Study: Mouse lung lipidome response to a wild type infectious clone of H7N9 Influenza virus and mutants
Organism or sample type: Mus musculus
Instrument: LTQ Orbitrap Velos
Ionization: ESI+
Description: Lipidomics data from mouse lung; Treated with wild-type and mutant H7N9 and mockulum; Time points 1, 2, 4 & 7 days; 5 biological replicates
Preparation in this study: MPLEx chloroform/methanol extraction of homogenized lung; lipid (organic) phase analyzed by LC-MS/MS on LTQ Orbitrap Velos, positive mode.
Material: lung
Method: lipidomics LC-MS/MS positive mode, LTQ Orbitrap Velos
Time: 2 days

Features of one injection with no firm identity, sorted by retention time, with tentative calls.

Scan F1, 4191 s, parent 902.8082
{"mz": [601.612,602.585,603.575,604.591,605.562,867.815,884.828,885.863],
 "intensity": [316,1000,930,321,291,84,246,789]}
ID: Best ion formula, uncertain: C57H108NO6+. A better scan would help confirm this.

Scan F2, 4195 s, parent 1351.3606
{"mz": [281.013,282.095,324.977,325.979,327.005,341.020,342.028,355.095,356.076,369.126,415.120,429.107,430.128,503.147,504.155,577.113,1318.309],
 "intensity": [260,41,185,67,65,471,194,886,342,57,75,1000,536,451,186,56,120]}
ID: Reads as siloxane background ion. A better scan would help confirm this. Confidence 0.93.

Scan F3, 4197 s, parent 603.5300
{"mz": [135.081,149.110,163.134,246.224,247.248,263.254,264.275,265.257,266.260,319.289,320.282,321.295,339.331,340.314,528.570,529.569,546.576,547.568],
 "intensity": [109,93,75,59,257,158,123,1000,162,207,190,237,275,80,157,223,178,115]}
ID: Best ion formula, uncertain: C39H71O4+. Some main peaks are unassigned, so the spectrum may be mixed.

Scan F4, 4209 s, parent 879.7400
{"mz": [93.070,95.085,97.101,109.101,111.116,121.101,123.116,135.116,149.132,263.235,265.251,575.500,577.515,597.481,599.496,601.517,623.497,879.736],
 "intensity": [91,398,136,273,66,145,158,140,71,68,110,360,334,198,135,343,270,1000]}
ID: Best ion formula, uncertain: C57H99O6+.
Peaks: 879.736 C57H99O6+ precursor; 601.517 C39H69O4+; 577.515 C37H69O4+; 575.500 C37H67O4+; 265.251 C18H33O+; 263.235 C18H31O+; 149.132 C11H17+; 135.116 C10H15+; 123.116 C9H15+; 121.101 C9H13+; 111.116 C8H15+; 109.101 C8H13+; 97.101 C7H13+; 95.085 C7H11+; 93.070 C7H9+

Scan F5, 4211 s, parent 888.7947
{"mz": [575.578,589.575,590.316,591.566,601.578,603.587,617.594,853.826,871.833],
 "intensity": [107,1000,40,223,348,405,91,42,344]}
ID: Best ion formula, uncertain: C56H106NO6+. Confidence 0.74.
Peaks: 601.578 C40H75NO2+•; 591.566 C39H75O3+

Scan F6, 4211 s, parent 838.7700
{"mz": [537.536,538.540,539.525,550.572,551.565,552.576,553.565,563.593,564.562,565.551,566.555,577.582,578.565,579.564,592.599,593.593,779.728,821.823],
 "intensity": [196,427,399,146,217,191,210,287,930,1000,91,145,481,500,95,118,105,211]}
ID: The ion is C52H102NO6+. The selected precursor is its M+2 isotope peak.

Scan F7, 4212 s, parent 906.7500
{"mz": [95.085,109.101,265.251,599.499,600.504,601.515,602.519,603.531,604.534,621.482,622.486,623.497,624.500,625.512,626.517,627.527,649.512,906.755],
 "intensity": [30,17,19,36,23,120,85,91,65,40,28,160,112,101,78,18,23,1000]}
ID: Best ion formula, uncertain: C58H100NO6+. A better scan would help confirm this.

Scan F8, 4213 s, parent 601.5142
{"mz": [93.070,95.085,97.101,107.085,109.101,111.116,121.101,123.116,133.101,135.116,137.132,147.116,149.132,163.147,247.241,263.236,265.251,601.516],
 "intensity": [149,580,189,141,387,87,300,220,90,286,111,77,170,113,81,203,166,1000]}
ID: C39H69O4+; most likely C39H70O5 as [M+H-H2O]+. No structure assigned. Confidence 0.85.
Peaks: 601.516 C39H69O4+ precursor; 265.251 C18H33O+; 263.236 C18H31O+; 247.241 C18H31+; 163.147 C12H19+; 149.132 C11H17+; 147.116 C11H15+; 137.132 C10H17+; 135.116 C10H15+; 133.101 C10H13+; 123.116 C9H15+; 121.101 C9H13+; 111.116 C8H15+; 109.101 C8H13+; 107.085 C8H11+; 97.101 C7H13+; 95.085 C7H11+; 93.070 C7H9+
